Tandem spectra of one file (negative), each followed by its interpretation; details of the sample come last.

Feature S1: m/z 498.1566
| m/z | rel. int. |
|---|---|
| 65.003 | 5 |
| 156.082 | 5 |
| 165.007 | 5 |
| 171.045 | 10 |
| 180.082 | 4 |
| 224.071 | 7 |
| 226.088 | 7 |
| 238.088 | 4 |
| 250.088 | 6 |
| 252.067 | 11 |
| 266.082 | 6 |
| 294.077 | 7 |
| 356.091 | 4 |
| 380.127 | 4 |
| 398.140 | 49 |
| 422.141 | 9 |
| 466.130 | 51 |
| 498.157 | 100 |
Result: Precursor loses CH4O to 466.130. Tentative formulas, best first: C29H24NO7- 0.64. Top candidate: [M-H]- of C29H25NO7. Assuming C29H24NO7-: fragment formulas: 466.130 C28H20NO6-, 422.141 C27H20NO4-, 398.140 C25H20NO4-, 294.077 C17H12NO4-, 266.082 C16H12NO3-, 252.067 C15H10NO3-, 250.088 C16H12NO2-, 238.088 C15H12NO2-, 226.088 C14H12NO2-, 224.071 C14H10NO2-, 180.082 C13H10N-, 171.045 C11H7O2-, 156.082 C11H10N-, 65.003 C4HO-. Energy setting: 27.5.

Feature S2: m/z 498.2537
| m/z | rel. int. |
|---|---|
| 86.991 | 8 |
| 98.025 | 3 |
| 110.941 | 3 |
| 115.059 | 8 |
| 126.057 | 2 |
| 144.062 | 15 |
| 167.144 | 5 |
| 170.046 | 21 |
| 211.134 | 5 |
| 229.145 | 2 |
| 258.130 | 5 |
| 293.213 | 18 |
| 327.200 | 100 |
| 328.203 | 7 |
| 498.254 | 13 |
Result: Tentative formulas, best first: C25H40NO7S- 0.84. Top candidate: [M-H]- of C25H41NO7S. Assuming C25H40NO7S-: peaks explained: 327.200 C18H31O3S-, 293.213 C18H29O3-, 211.134 C12H19O3-, 170.046 C7H8NO4-, 167.144 C11H19O-, 115.059 C6H11S-, 86.991 C3H3OS-. Energy setting: 27.5.

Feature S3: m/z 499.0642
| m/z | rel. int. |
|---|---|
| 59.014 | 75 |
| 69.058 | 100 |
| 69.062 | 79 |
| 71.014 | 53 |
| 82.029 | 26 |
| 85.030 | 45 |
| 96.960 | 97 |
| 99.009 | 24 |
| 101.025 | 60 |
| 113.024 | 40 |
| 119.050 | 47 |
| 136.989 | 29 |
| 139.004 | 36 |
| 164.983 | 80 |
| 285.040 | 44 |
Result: By mass alone: 113.024 C5H5O3-, 101.025 C4H5O3-, 99.009 C4H3O3-, 85.030 C4H5O2-, 71.014 C3H3O2-, 59.014 C2H3O2-. Commonly read as 113.024 (hexuronic acid or hexose fragment), though other structures fit. Energy setting: 27.5.

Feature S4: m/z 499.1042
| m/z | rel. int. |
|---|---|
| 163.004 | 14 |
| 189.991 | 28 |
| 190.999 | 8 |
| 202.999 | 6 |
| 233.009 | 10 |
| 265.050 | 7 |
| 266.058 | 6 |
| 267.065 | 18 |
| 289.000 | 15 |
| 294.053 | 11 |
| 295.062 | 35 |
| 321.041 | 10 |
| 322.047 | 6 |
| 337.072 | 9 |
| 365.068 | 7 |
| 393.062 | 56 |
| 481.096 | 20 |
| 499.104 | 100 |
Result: Ion formula probably C28H19O9-. Estimated probability 0.60. Energy setting: 27.5.
Peak formulas, by exact mass: 266.058 = C16H10O4-• | 294.053 = C17H10O5-• | 295.062 = C17H11O5- | 337.072 = C19H13O6- | 365.068 = C20H13O7- | 393.062 = C21H13O8- | 499.104 = C28H19O9- (precursor)

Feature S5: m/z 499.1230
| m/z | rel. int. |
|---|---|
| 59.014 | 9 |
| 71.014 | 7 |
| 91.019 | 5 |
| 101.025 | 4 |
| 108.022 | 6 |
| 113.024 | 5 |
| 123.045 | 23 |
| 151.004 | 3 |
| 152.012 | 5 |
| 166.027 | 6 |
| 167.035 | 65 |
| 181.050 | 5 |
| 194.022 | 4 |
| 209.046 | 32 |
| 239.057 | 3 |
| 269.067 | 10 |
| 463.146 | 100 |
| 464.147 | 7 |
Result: Precursor loses HCl to 463.146. By mass alone: 123.045 C7H7O2-, 71.014 C3H3O2-, 59.014 C2H3O2-. Energy setting: 27.5.

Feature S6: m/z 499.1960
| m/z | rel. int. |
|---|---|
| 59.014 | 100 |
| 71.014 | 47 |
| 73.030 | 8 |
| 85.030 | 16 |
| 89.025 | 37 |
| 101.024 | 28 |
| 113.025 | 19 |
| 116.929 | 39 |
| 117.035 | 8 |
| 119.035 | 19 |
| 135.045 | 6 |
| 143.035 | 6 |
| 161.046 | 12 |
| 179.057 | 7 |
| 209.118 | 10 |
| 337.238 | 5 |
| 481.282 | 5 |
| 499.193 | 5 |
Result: By mass alone: 161.046 C6H9O5-, 143.035 C6H7O4-, 119.035 C4H7O4-, 113.025 C5H5O3-, 101.024 C4H5O3-, 89.025 C3H5O3-, 85.030 C4H5O2-, 73.030 C3H5O2-, 71.014 C3H3O2-, 59.014 C2H3O2-. Commonly read as 113.025 (hexuronic acid or hexose fragment), 89.025 (lactate), though other structures fit. Energy setting: 27.5.

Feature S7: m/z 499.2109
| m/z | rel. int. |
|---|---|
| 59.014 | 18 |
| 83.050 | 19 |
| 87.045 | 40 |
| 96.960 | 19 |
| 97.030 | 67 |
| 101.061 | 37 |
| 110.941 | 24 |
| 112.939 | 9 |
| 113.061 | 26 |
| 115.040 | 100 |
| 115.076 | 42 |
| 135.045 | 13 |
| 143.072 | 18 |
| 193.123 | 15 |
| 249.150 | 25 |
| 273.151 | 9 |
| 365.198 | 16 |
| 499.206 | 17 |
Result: By mass alone: 143.072 C7H11O3-, 115.076 C6H11O2-, 115.040 C5H7O3-, 113.061 C6H9O2-, 101.061 C5H9O2-, 97.030 C5H5O2-, 87.045 C4H7O2-, 83.050 C5H7O-, 59.014 C2H3O2-. Tentative formulas, best first: C31H31O6- 0.13. Energy setting: 27.5.

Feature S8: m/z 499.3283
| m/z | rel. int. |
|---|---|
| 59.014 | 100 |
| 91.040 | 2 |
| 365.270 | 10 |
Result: Ion formula probably C27H47O8-. Estimated probability 0.67. Energy setting: 27.5.
Peak formulas, by exact mass: 59.014 = C2H3O2- | 365.270 = C22H37O4-

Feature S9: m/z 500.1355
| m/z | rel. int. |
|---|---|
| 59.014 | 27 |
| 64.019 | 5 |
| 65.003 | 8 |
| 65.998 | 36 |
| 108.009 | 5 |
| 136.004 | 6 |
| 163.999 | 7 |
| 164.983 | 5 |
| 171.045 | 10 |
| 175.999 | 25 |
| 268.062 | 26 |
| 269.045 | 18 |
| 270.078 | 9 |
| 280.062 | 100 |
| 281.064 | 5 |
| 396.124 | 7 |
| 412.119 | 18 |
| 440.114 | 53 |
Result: Ion formula probably C28H22NO8-. Estimated probability 0.84. Energy setting: 27.5.
Peak formulas, by exact mass: 59.014 = C2H3O2- | 64.019 = C4H2N- | 65.003 = C4HO- | 65.998 = C3NO- | 171.045 = C11H7O2- | 268.062 = C15H10NO4- | 269.045 = C15H9O5- | 270.078 = C15H12NO4- | 280.062 = C16H10NO4- | 396.124 = C25H18NO4- | 412.119 = C25H18NO5- (loss of C3H4O3) | 440.114 = C26H18NO6- (loss of C2H4O2)

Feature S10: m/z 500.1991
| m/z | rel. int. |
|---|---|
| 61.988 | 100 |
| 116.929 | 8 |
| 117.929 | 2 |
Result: Tentative formulas, best first: C22H35N3O6PS- 0.21. Energy setting: 27.5.

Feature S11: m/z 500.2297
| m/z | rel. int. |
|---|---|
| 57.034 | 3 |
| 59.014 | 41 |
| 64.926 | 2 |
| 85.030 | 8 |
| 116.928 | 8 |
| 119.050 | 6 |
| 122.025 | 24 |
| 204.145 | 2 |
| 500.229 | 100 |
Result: Tentative formulas, best first: C27H34NO8- 0.81. Top candidate: [M-H]- of C27H35NO8. Assuming C27H34NO8-: main product ions: 122.025 C6H4NO2-, 119.050 C8H7O-, 85.030 C4H5O2-, 59.014 C2H3O2-, 57.034 C3H5O-. Energy setting: 27.5.

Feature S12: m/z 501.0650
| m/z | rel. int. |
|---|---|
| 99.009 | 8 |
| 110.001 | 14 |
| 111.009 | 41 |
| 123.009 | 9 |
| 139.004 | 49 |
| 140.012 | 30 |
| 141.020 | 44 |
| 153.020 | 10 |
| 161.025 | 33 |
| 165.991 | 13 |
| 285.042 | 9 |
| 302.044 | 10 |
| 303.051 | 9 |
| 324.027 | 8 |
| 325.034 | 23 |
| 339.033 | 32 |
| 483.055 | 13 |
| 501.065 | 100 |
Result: Precursor loses H2O to 483.055, C6H8O6 to 325.034. By mass alone: 141.020 C6H5O4-, 111.009 C5H3O3-, 99.009 C4H3O3-. Tentative formulas, best first: C27H17O8S- 0.25. Energy setting: 27.5.

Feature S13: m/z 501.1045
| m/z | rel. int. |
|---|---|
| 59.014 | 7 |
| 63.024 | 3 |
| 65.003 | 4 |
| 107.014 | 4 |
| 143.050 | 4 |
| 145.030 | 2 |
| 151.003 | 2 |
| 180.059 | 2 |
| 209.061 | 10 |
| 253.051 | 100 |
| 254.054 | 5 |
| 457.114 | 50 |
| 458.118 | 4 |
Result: Tentatively O=C(O)CC(=O)OCC1OC(Oc2cc(O)c3c(=O)cc(-c4ccccc4)oc3c2)C(O)C(O)C1O or a related isomer (C24H22O12, [M-H]-). Estimated probability 0.52. Energy setting: 27.5.
Structure candidates for C24H22O12 [M-H]-, most likely first: 35% O=C(O)CC(=O)OCC1OC(Oc2cc(O)c3c(=O)cc(-c4ccccc4)oc3c2)C(O)C(O)C1O | 65% something else
Peak formulas, by exact mass: 59.014 = C2H3O2- | 209.061 = C14H9O2- | 253.051 = C15H9O4- | 457.114 = C23H21O10- (loss of CO2)

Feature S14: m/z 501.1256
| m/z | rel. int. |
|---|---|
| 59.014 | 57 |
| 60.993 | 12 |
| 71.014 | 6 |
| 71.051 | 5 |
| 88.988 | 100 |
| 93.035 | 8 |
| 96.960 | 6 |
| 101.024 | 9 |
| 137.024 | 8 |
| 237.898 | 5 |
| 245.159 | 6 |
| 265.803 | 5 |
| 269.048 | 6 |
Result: Ion formula probably C21H25O14-. Estimated probability 0.81. Energy setting: 27.5.
Peak formulas, by exact mass: 59.014 = C2H3O2- | 60.993 = CHO3- | 71.014 = C3H3O2- | 71.051 = C4H7O- | 88.988 = C2HO4- | 93.035 = C6H5O- | 101.024 = C4H5O3- | 137.024 = C7H5O3-

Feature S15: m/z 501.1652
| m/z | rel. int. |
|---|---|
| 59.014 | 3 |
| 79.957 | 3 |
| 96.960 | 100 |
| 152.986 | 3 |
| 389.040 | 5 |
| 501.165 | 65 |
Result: Tentative formulas, best first: C19H33O13S- 0.15. Energy setting: 27.5.

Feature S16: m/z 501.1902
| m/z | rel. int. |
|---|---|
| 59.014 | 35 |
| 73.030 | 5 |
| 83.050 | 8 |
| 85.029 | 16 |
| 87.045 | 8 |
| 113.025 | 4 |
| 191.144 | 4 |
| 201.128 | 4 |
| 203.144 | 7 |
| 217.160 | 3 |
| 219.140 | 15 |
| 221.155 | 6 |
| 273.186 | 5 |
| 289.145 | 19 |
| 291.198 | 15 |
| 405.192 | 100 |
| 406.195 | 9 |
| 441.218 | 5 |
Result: By mass alone: 87.045 C4H7O2-, 85.029 C4H5O2-, 83.050 C5H7O-, 59.014 C2H3O2-. Energy setting: 27.5.

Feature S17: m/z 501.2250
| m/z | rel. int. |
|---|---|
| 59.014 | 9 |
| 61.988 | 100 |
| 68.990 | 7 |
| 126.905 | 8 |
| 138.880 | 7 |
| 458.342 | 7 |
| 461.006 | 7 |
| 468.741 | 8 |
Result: By mass alone: 59.014 C2H3O2-. Tentative formulas, best first: C26H33N2O8- 0.21. Energy setting: 27.5.

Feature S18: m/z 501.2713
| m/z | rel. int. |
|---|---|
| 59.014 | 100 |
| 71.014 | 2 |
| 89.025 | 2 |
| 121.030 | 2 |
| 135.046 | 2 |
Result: By mass alone: 59.014 C2H3O2-. Tentative formulas, best first: C25H41O10- 0.86. Energy setting: 27.5.

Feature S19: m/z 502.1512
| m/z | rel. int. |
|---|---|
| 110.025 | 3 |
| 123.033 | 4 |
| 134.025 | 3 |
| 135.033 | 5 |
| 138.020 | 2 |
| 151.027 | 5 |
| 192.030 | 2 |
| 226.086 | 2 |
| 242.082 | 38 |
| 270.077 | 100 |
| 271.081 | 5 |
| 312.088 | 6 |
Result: Ion formula probably C28H24NO8-. Estimated probability 0.51. Energy setting: 27.5.
Peak formulas, by exact mass: 242.082 = C14H12NO3- | 270.077 = C15H12NO4- | 312.088 = C17H14NO5-

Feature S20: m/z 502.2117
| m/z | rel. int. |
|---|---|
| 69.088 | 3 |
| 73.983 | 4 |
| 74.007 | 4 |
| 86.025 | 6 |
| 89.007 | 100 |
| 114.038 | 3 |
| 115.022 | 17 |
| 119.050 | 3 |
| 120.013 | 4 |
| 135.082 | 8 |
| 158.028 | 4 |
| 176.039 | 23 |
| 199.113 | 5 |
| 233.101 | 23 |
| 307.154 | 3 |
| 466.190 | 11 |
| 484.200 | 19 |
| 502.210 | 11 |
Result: Precursor loses 2 H2O to 466.190. Tentative formulas, best first: C23H36NO9S- 0.64. Top candidate: [M-H]- of C23H37NO9S. Assuming C23H36NO9S-: main product ions: 484.200 C23H34NO8S-, 466.190 C23H32NO7S-, 233.101 C14H17OS-, 199.113 C14H15O-, 176.039 C6H10NO3S-, 135.082 C9H11O-, 115.022 C5H7OS-, 89.007 C3H5OS-, 86.025 C3H4NO2-. Energy setting: 27.5.

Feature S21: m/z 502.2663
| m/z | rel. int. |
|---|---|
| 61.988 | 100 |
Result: Tentative formulas, best first: C24H40NO10- 0.72. Energy setting: 27.5.

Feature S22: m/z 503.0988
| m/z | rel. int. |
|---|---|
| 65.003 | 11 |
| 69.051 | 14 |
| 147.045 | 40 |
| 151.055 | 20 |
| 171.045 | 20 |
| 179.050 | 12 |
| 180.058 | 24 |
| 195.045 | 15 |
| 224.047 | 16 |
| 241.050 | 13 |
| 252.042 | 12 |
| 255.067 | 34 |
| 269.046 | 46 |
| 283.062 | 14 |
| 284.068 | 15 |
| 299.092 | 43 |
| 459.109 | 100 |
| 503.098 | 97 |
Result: Ion C27H19O10-, likely [M-H]- of C27H20O10; structure open. Estimated probability 0.85. Energy setting: 27.5.
Peak formulas, by exact mass: 65.003 = C4HO- | 147.045 = C9H7O2- | 151.055 = C12H7- | 171.045 = C11H7O2- | 179.050 = C13H7O- | 180.058 = C13H8O-• | 195.045 = C13H7O2- | 224.047 = C14H8O3-• | 241.050 = C14H9O4- | 252.042 = C15H8O4-• | 255.067 = C15H11O4- | 269.046 = C15H9O5- | 283.062 = C16H11O5- | 459.109 = C26H19O8- (loss of CO2) | 503.098 = C27H19O10- (precursor)

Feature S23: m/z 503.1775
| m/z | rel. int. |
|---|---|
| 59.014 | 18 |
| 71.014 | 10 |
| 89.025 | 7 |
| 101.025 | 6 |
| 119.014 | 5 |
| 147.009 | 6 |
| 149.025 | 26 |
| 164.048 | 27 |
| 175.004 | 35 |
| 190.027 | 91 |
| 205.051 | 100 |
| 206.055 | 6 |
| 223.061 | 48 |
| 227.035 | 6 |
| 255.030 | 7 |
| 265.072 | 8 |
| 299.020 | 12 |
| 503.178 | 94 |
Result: Tentatively COc1cc(C=CC(=O)OCC2OC(OCC(O)C(C)(O)CO)C(O)C(O)C2O)cc(OC)c1O or a related isomer (C22H32O13, [M-H]-). Likely class: Fatty Acyls. Estimated probability 0.51. Energy setting: 27.5.
Structure candidates for C22H32O13 [M-H]-, most likely first: 8% COc1cc(C=CC(=O)OCC2OC(OCC(O)C(C)(O)CO)C(O)C(O)C2O)cc(OC)c1O | 6% COc1cc(C=CC(=O)OCC2OC(OCC(C)(O)C(O)CO)C(O)C(O)C2O)cc(OC)c1O | 86% something else
Peak formulas, by exact mass: 59.014 = C2H3O2- | 71.014 = C3H3O2- | 89.025 = C3H5O3- | 101.025 = C4H5O3- | 149.025 = C8H5O3- | 164.048 = C9H8O3-• | 190.027 = C10H6O4-• | 205.051 = C11H9O4- | 223.061 = C11H11O5- | 227.035 = C13H7O4- | 265.072 = C13H13O6- | 503.178 = C22H31O13- (precursor)

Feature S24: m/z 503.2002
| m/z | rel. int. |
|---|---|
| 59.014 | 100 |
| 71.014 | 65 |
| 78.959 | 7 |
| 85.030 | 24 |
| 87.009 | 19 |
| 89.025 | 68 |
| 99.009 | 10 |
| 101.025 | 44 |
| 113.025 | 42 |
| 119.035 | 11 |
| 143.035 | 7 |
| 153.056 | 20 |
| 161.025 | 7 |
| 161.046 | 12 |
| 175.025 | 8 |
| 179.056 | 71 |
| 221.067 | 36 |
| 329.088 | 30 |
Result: By mass alone: 153.056 C8H9O3-, 143.035 C6H7O4-, 119.035 C4H7O4-, 113.025 C5H5O3-, 101.025 C4H5O3-, 99.009 C4H3O3-, 89.025 C3H5O3-, 87.009 C3H3O3-, 85.030 C4H5O2-, 71.014 C3H3O2-, 59.014 C2H3O2-. Commonly read as 113.025 (hexuronic acid or hexose fragment), 89.025 (lactate), though other structures fit. Tentative formulas, best first: C20H31N4O11- 0.28. Energy setting: 27.5.

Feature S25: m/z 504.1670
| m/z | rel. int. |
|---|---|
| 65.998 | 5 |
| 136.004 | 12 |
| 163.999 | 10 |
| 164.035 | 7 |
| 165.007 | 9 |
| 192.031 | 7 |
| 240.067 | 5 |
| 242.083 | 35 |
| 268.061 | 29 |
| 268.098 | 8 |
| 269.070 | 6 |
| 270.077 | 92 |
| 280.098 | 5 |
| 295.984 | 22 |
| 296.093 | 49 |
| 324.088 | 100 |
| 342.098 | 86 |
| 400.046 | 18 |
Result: Ion formula probably C28H26NO8-. Estimated probability 0.58. Energy setting: 27.5.
Peak formulas, by exact mass: 65.998 = C3NO- | 164.035 = C8H6NO3- | 192.031 = C9H6NO4- | 240.067 = C14H10NO3- | 242.083 = C14H12NO3- | 268.061 = C15H10NO4- | 268.098 = C16H14NO3- | 270.077 = C15H12NO4- | 280.098 = C17H14NO3- | 296.093 = C17H14NO4- | 324.088 = C18H14NO5- | 342.098 = C18H16NO6-

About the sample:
Species named by the depositors: Scutellaria barbata
Acquired on: Q Exactive
Title: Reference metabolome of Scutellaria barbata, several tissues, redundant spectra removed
